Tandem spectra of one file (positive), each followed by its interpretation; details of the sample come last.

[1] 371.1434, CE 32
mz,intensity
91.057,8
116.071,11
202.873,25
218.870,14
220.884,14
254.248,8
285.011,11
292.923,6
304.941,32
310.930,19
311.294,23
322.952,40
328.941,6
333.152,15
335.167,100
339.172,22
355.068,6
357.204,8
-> Losses from the precursor: HCl to 335.167. By mass alone: 116.071 C5H10NO2+. The spectrum may be mixed. Retention 16.4 min.

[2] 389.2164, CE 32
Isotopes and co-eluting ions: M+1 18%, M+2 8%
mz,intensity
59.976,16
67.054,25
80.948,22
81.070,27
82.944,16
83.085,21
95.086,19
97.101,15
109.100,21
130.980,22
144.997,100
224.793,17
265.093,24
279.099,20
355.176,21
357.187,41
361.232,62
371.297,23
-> By mass alone: 97.101 C7H13+, 95.086 C7H11+, 83.085 C6H11+, 81.070 C6H9+, 67.054 C5H7+. Retention 16.4 min.

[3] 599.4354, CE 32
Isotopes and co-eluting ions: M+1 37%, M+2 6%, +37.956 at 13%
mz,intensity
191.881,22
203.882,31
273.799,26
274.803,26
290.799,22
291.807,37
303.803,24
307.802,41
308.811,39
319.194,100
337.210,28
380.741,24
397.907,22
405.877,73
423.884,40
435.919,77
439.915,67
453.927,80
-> Unknown. Retention 16.4 min.

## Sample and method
Source: Homo sapiens
Mass spectrometer: Thermo Q Exactive HF-X Orbitrap
Run type: standard
Material: NIST SRM 1950 blood plasma
This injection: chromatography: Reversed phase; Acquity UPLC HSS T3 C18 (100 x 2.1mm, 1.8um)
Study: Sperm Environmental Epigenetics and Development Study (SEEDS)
